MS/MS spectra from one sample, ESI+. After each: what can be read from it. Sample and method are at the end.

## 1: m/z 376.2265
56.0497; 0.33 "C3H6N+"
61.0108; 0.31 "C2H5S+"
70.0651; 0.18 "C4H8N+"
71.0853; 0.07 "C5H11+"
84.0809; 0.10 "C5H10N+"
86.0964; 0.93 "C5H12N+"
98.0965; 0.09 "C6H12N+"
104.0528; 0.62 "C4H10NS+"
120.0806; 0.04
124.1121; 0.07 "C8H14N+"
132.1020; 0.08 "C6H14NO2+"
169.1333; 0.04 "C9H17N2O+"
172.1154; 0.52 "C9H18NS+"
217.1367; 1.00 "C10H21N2OS+"
245.1316; 0.49 "C11H21N2O2S+"
245.1850; 0.17 "C12H25N2O3+"
263.1391; 0.05
376.2252; 0.10 "C17H34N3O4S+ (precursor)"
Interpretation: Likely formula C17H33N3O4S ([M+H]+, ion C17H34N3O4S+). A better scan would help confirm this. (p = 0.89). RT = 4.2 min

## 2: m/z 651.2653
69.0700; 0.15 "C5H9+"
70.0652; 0.55 "C4H8N+"
72.0808; 0.15 "C4H10N+"
84.0443; 0.13 "C4H6NO+"
84.0806; 0.32 "C5H10N+"
86.0964; 0.30 "C5H12N+"
110.0712; 0.14 "C5H8N3+"
120.0806; 0.17 "C8H10N+"
122.0600; 0.41 "C7H8NO+"
140.0706; 0.83 "C7H10NO2+"
148.0756; 0.71 "C9H10NO+"
243.1123; 0.18 "C14H15N2O2+"
285.1243; 0.12 "C16H17N2O3+"
287.1387; 1.00 "C16H19N2O3+"
303.1335; 0.49 "C16H19N2O4+"
448.1851; 0.13 "C25H26N3O5+"
589.2678; 0.26 "C32H37N4O7+"
615.2434; 0.15 "C33H35N4O8+"
Interpretation: Ion formula probably C33H39N4O10+. (p = 0.54). RT = 4.1 min

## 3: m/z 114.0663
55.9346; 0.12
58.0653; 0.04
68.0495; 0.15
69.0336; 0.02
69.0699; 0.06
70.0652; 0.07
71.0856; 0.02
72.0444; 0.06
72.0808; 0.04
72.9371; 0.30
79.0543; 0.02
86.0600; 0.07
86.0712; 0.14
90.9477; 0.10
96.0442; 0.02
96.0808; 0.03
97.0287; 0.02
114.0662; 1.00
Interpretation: Ion formula probably C4H8N3O+. RT = 1.2 min

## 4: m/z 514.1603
56.0497; 0.12 "C3H6N+"
70.0652; 0.94 "C4H8N+"
72.0808; 0.30 "C4H10N+"
76.0215; 0.63 "C2H6NS+"
84.0444; 0.31 "C4H6NO+"
84.0807; 0.75 "C5H10N+"
86.0964; 0.58 "C5H12N+"
110.0715; 0.16 "C5H8N3+"
116.0706; 0.22 "C5H10NO2+"
130.0499; 1.00 "C5H8NO3+"
148.0392; 0.45 "C8H6NO2+"
172.0601; 0.18 "C7H10NO4+"
179.0486; 0.17
189.0327; 0.24
247.0751; 0.16
275.0693; 0.76
350.1009; 0.41 "C12H20N3O7S+"
422.1015; 0.15 "C18H20N3O7S+"
Interpretation: Ion formula probably C20H28N5O9S+. This ion alone may not settle the call. (p = 0.75). RT = 3.8 min

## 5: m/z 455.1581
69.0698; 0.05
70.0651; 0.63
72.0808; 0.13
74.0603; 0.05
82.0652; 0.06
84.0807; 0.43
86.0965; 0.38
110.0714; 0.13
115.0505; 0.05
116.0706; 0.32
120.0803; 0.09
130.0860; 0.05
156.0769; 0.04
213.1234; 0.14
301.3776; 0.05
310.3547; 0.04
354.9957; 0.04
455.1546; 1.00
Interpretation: Low-mass fragments fit 156.0769 C6H10N3O2+, 120.0803 C8H10N+, 116.0706 C5H10NO2+, 115.0505 C4H7N2O2+, 110.0714 C5H8N3+, 86.0965 C5H12N+, 84.0807 C5H10N+, 82.0652 C5H8N+, 74.0603 C3H8NO+, 72.0808 C4H10N+, 70.0651 C4H8N+, 69.0698 C5H9+. No confident formula. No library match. RT = 3.9 min

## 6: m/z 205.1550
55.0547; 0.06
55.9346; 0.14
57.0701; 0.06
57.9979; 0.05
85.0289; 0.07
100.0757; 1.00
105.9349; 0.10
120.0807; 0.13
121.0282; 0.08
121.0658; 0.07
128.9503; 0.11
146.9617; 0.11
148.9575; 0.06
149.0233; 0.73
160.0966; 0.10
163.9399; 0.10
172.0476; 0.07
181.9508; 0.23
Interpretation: Ion formula probably C9H21N2O3+. Some main peaks are unassigned, so the spectrum may be mixed. RT = 1.7 min

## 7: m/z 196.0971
55.0544; 0.04 "C4H7+"
71.0492; 0.13 "C4H7O+"
80.0493; 0.06 "C5H6N+"
81.0334; 0.04 "C5H5O+"
91.0539; 0.04 "C7H7+"
96.0443; 0.47 "C5H6NO+"
105.0698; 0.05 "C8H9+"
108.0110; 0.05
108.0445; 0.13 "C6H6NO+"
122.0600; 0.05 "C7H8NO+"
126.0219; 0.56
136.0756; 0.19 "C8H10NO+"
137.0594; 0.09 "C8H9O2+"
150.0550; 0.06 "C8H8NO2+"
150.0911; 0.09 "C9H12NO+"
168.1018; 0.51 "C9H14NO2+"
178.0858; 0.10 "C10H12NO2+"
196.0965; 1.00 "C10H14NO3+ (precursor)"
Interpretation: Ion formula probably C10H14NO3+. (p = 0.79). RT = 1.3 min

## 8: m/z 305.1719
70.0651; 0.08 "C4H8N+"
72.0808; 0.08 "C4H10N+"
82.0652; 0.15 "C5H8N+"
84.0444; 0.06 "C4H6NO+"
84.0807; 0.20 "C5H10N+"
86.0964; 0.14 "C5H12N+"
95.0603; 0.14 "C5H7N2+"
100.0757; 1.00 "C5H10NO+"
116.0495; 0.05 "C8H6N+"
116.0706; 0.06 "C5H10NO2+"
130.0865; 0.05 "C6H12NO2+"
132.1019; 0.05 "C6H14NO2+"
146.0812; 0.41 "C6H12NO3+"
172.0390; 0.07
190.0498; 0.05
259.1652; 0.19 "C12H23N2O4+"
287.1603; 0.08 "C13H23N2O5+"
305.1755; 0.19
Interpretation: Likely formula C13H24N2O6 ([M+H]+, ion C13H25N2O6+). (p = 0.77). RT = 3.3 min

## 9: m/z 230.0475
58.9953; 0.19 "C2H3S+"
70.0652; 0.51 "C4H8N+"
83.0129; 0.13 "C4H3O2+"
84.0444; 0.11 "C4H6NO+"
86.0964; 0.12
96.0442; 0.07 "C5H6NO+"
98.0601; 0.17 "C5H8NO+"
100.0216; 0.13 "C4H6NS+"
115.0212; 0.19 "C5H7OS+"
126.0550; 0.49 "C6H8NO2+"
135.0275; 0.16
140.0703; 0.17 "C7H10NO2+"
141.0442; 0.09
156.0473; 0.08 "C7H10NOS+"
184.0426; 0.83 "C8H10NO2S+"
202.0551; 0.10
212.0916; 0.10
230.0479; 1.00 "C9H12NO4S+ (precursor)"
Interpretation: Ion formula probably C9H12NO4S+. (p = 0.78). RT = 1.7 min

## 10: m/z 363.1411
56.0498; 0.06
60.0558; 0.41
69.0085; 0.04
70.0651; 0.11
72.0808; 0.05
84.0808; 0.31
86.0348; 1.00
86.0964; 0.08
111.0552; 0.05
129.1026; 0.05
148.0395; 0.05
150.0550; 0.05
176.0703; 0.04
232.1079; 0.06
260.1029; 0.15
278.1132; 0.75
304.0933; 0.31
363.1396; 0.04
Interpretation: Low-mass fragments fit 129.1026 C6H13N2O+, 86.0964 C5H12N+, 84.0808 C5H10N+, 72.0808 C4H10N+, 70.0651 C4H8N+, 56.0498 C3H6N+. Candidate ion formulas, none certain: C15H19N6O5+ 0.36. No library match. RT = 1.5 min

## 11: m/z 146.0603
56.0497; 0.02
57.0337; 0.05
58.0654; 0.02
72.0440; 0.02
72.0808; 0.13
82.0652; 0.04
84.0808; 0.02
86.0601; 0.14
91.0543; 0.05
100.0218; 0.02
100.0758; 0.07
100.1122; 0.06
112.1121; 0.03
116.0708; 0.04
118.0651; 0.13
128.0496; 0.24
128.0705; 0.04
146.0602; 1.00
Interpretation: Composition C9H8NO+; not identified further. RT = 1.7 min

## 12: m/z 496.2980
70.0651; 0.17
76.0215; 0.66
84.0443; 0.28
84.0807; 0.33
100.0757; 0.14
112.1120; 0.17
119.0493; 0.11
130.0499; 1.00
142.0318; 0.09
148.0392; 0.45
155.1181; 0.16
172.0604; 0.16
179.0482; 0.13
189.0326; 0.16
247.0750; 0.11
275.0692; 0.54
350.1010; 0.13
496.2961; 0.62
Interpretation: Low-mass fragments fit 155.1181 C8H15N2O+, 130.0499 C5H8NO3+, 112.1120 C7H14N+, 100.0757 C5H10NO+, 84.0807 C5H10N+, 84.0443 C4H6NO+, 70.0651 C4H8N+. No confident formula. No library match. RT = 3.8 min

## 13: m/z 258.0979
61.0107; 0.29
70.0652; 0.36
84.0807; 0.08
86.0964; 0.32
87.0262; 0.50
113.0706; 0.12
126.0550; 0.38
128.1066; 0.08
133.0318; 1.00
149.0597; 0.08 "C9H9O2+"
163.0388; 0.16 "C9H7O3+"
164.0706; 0.47 "C9H10NO2+"
177.0543; 0.63 "C10H9O3+"
195.0650; 0.50 "C10H11O4+"
205.0496; 0.33 "C11H9O4+"
212.0727; 0.07
215.1391; 0.08
223.0597; 0.37 "C11H11O5+"
Interpretation: Ion formula probably C11H16NO6+. (p = 0.83). RT = 3.4 min

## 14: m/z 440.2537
70.0652; 0.20 "C4H8N+"
72.0807; 0.20 "C4H10N+"
84.0443; 0.37 "C4H6NO+"
86.0964; 0.31 "C5H12N+"
107.0491; 0.12 "C7H7O+"
116.0705; 0.19 "C5H10NO2+"
122.0270; 0.24
130.0498; 1.00 "C5H8NO3+"
132.0114; 0.12
142.0321; 0.17
147.0440; 0.39 "C9H7O2+"
148.0393; 0.61 "C8H6NO2+"
172.0605; 0.15 "C7H10NO4+"
188.0376; 0.19
206.1174; 0.30 "C12H16NO2+"
293.0797; 0.53
294.2176; 0.15 "C16H28N3O2+"
440.2553; 0.35 "C25H34N3O4+ (precursor)"
Interpretation: Likely formula C25H33N3O4 ([M+H]+, ion C25H34N3O4+). A better scan would help confirm this. (p = 0.82). RT = 3.8 min

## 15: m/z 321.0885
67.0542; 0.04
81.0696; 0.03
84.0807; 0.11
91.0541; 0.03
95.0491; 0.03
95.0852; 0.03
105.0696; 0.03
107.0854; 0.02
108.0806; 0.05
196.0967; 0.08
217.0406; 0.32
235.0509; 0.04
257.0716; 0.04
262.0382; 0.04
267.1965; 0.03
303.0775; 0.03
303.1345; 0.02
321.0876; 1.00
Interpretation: Precursor loses H2O to 303.0775, CH2O2 + H2O to 257.0716. Low-mass fragments fit 108.0806 C7H10N+, 107.0854 C8H11+, 105.0696 C8H9+, 95.0852 C7H11+, 95.0491 C6H7O+, 91.0541 C7H7+, 84.0807 C5H10N+, 81.0696 C6H9+, 67.0542 C5H7+. Candidate ion formulas, none certain: C15H14FN2O5+ 0.13. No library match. RT = 4.3 min

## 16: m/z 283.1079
69.0699; 0.07 "C5H9+"
70.0652; 0.34 "C4H8N+"
82.0651; 0.08 "C5H8N+"
84.0808; 0.33
86.0963; 0.07
96.0444; 0.18 "C5H6NO+"
116.0706; 0.08
118.0652; 0.39 "C8H8N+"
134.0966; 0.14
136.0757; 0.11 "C8H10NO+"
140.0705; 0.08 "C7H10NO2+"
144.0806; 0.21 "C10H10N+"
146.0600; 0.75 "C9H8NO+"
148.1120; 0.09
170.0597; 0.07 "C11H8NO+"
178.0864; 0.09 "C10H12NO2+"
188.0706; 1.00 "C11H10NO2+"
237.1591; 0.08
Interpretation: Composition C16H15N2O3+; not identified further. A better scan would help confirm this. (p = 0.91). RT = 3.7 min.
Chance of each structure for C16H15N2O3 [M]+: 0.18 O=C(O)C(Cc1c[nH]c2ccccc12)[n+]1cccc(O)c1 (in silico) | 0.82 other

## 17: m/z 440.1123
70.0651; 0.24 "C4H8N+"
72.0807; 0.25 "C4H10N+"
76.0215; 0.12 "C2H6NS+"
84.0443; 0.39 "C4H6NO+"
84.0807; 0.17 "C5H10N+"
86.0964; 0.34 "C5H12N+"
107.0490; 0.16 "C7H7O+"
116.0706; 0.25 "C5H10NO2+"
122.0269; 0.21 "C3H8NO2S+"
130.0498; 1.00 "C5H8NO3+"
142.0321; 0.19 "C6H8NOS+"
147.0439; 0.44 "C9H7O2+"
148.0392; 0.60 "C8H6NO2+"
172.0603; 0.12 "C7H10NO4+"
188.0372; 0.15 "C7H10NO3S+"
206.1174; 0.34 "C12H16NO2+"
293.0797; 0.55 "C10H17N2O6S+"
294.2165; 0.16
Interpretation: Likely formula C18H21N3O8S ([M+H]+, ion C18H22N3O8S+). (p = 0.76). RT = 3.8 min.
Chance of each structure for C18H21N3O8S [M+H]+: 0.12 CC(=O)NC(CCC(=O)NC(CSC(=O)c1ccccc1NC=O)C(=O)O)C(=O)O (in silico) | 0.88 other

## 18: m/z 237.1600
55.0544; 0.03
72.0808; 0.81 "C4H10N+"
84.0809; 0.07 "C5H10N+"
86.0964; 0.11 "C5H12N+"
87.0998; 0.10
94.0651; 0.05 "C6H8N+"
95.0853; 0.04
107.0491; 1.00 "C7H7O+"
120.0809; 0.19 "C8H10N+"
121.0649; 0.05 "C8H9O+"
146.0962; 0.03
148.1119; 0.17 "C10H14N+"
149.0598; 0.13 "C9H9O2+"
158.0976; 0.03
175.1229; 0.15 "C11H15N2+"
191.1178; 0.04
220.1330; 0.78 "C13H18NO2+"
237.1596; 0.69 "C13H21N2O2+ (precursor)"
Interpretation: [M+H]+ of C13H20N2O2; best candidate, uncertain: N-(4-aminobutyl)-3-(4-hydroxyphenyl)propanimidic acid, NCCCCNC(=O)CCc1ccc(O)cc1. (p = 0.60). RT = 1.9 min.
Chance of each structure for C13H20N2O2 [M+H]+: 0.60 N-(4-aminobutyl)-3-(4-hydroxyphenyl)propanimidic acid, NCCCCNC(=O)CCc1ccc(O)cc1 | 0.04 N-(4-aminobutyl)-3-(2-hydroxyphenyl)propanamide, NCCCCNC(=O)CCc1ccccc1O | 0.36 other

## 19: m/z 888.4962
70.0651; 0.62 "C4H8N+"
72.0807; 0.89 "C4H10N+"
84.0445; 0.11 "C4H6NO+"
84.0807; 0.44 "C5H10N+"
86.0963; 0.54 "C5H12N+"
110.0715; 0.11 "C5H8N3+"
115.0868; 0.09 "C5H11N2O+"
129.1021; 0.17 "C6H13N2O+"
130.0652; 0.11 "C9H8N+"
130.0865; 0.10 "C6H12NO2+"
143.0819; 0.12 "C6H11N2O2+"
143.1181; 0.09 "C7H15N2O+"
159.0915; 0.40 "C10H11N2+"
170.0595; 0.09 "C11H8NO+"
204.1341; 0.09 "C8H18N3O3+"
211.1444; 0.10 "C11H19N2O2+"
390.2148; 0.12
888.4937; 1.00 "C41H66N11O11+ (precursor)"
Interpretation: Ion formula probably C41H66N11O11+. (p = 0.65). RT = 3.9 min

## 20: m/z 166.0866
93.0699; 0.03
103.0544; 0.07 "C8H7+"
107.0492; 0.16 "C7H7O+"
108.0444; 0.03
109.0523; 0.03
120.0809; 1.00 "C8H10N+ phenylalanine immonium"
121.0643; 0.03
124.0395; 0.02
124.0760; 0.15 "C7H10NO+"
127.0662; 0.02
127.8471; 0.02
138.0187; 0.02
138.0551; 0.05 "C7H8NO2+"
138.0919; 0.03
148.0760; 0.05 "C9H10NO+"
166.0861; 0.29 "C9H12NO2+ (precursor)"
Interpretation: [M+H]+ of C9H11NO2, probably Phenylalanine, NC(Cc1ccccc1)C(=O)O. Likely class: Carboxylic acids and derivatives. (p = 0.82). RT = 2.6 min.
Chance of each structure for C9H11NO2 [M+H]+: 0.82 Phenylalanine, NC(Cc1ccccc1)C(=O)O | 0.18 other

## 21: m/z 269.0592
58.9951; 0.16 "C2H3S+"
70.0652; 0.18 "C4H8N+"
76.0215; 0.52 "C2H6NS+"
84.0807; 0.17 "C5H10N+"
86.0964; 0.11
88.0393; 0.19 "C3H6NO2+"
94.0652; 0.24 "C6H8N+"
106.0651; 0.10 "C7H8N+"
120.0444; 0.15 "C7H6NO+"
121.0761; 0.31 "C7H9N2+"
122.0268; 0.13 "C3H8NO2S+"
122.0605; 0.10 "C7H8NO+"
132.0115; 0.10 "C4H6NO2S+"
138.0372; 0.15 "C7H8NS+"
148.0392; 0.53 "C8H6NO2+"
162.0376; 0.30 "C9H8NS+"
225.0688; 1.00 "C10H13N2O2S+"
252.1341; 0.11
Interpretation: Likely formula C11H12N2O4S ([M+H]+, ion C11H13N2O4S+). Likely class: Carboxylic acids and derivatives. (p = 0.87). RT = 2.6 min

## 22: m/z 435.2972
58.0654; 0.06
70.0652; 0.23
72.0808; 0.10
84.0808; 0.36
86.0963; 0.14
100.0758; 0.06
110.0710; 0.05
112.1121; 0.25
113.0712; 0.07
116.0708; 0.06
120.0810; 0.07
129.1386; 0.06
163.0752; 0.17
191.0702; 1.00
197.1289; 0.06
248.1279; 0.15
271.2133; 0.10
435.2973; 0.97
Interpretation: Low-mass fragments fit 129.1386 C7H17N2+, 120.0810 C8H10N+, 116.0708 C5H10NO2+, 113.0712 C5H9N2O+, 112.1121 C7H14N+, 110.0710 C5H8N3+, 100.0758 C5H10NO+, 86.0963 C5H12N+, 84.0808 C5H10N+, 72.0808 C4H10N+, 70.0652 C4H8N+, 58.0654 C3H8N+. Candidate ion formulas, none certain: C23H39N4O4+ 0.38. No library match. RT = 3.0 min

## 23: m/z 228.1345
69.0699; 0.17 "C5H9+"
84.0443; 0.16 "C4H6NO+"
85.0396; 0.24 "C3H5N2O+"
86.0963; 0.35 "C5H12N+"
87.0263; 0.15
113.0346; 0.17 "C4H5N2O2+"
113.1073; 0.23 "C6H13N2+"
114.0663; 0.21 "C4H8N3O+"
133.0318; 0.42
138.0551; 0.16 "C7H8NO2+"
139.0390; 0.47 "C7H7O3+"
141.1022; 0.43 "C7H13N2O+"
154.0494; 0.24 "C7H8NO3+"
169.0975; 0.29 "C8H13N2O2+"
182.1288; 0.50 "C9H16N3O+"
210.0758; 0.17
211.1079; 0.70 "C10H15N2O3+"
228.1353; 1.00 "C10H18N3O3+ (precursor)"
Interpretation: Ion formula probably C10H18N3O3+. (p = 0.87). RT = 3.0 min

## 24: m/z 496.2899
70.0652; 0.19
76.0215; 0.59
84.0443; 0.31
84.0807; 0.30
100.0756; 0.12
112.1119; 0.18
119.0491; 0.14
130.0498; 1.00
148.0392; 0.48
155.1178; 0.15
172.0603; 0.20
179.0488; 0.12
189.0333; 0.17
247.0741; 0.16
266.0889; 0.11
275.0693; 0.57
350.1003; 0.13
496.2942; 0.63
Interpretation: Low-mass fragments fit 155.1178 C8H15N2O+, 130.0498 C5H8NO3+, 112.1119 C7H14N+, 100.0756 C5H10NO+, 84.0807 C5H10N+, 84.0443 C4H6NO+, 70.0652 C4H8N+. No confident formula. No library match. RT = 3.8 min

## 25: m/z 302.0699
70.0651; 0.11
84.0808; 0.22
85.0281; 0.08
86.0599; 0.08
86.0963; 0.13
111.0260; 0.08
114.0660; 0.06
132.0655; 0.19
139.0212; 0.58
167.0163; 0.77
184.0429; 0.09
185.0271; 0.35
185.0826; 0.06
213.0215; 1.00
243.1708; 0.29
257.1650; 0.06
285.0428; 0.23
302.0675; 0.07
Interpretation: Precursor loses NH3 to 285.0428. Candidate ion formulas, none certain: C12H16NO6S+ 0.88. Under C12H16NO6S+: fragment formulas: 285.0428 C12H13O6S+, 213.0215 C9H9O4S+, 185.0271 C8H9O3S+, 184.0429 C8H10NO2S+, 167.0163 C8H7O2S+, 139.0212 C7H7OS+, 111.0260 C6H7S+, 85.0281 C4H5O2+. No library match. RT = 2.7 min

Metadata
Species: Mus musculus
Mass spectrometer: Q Exactive
Study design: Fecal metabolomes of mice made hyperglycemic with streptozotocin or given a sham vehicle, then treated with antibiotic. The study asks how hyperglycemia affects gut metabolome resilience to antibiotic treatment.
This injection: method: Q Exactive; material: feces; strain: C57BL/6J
Title: Hyperglycemic Gut Antibiotic Resilience
Repository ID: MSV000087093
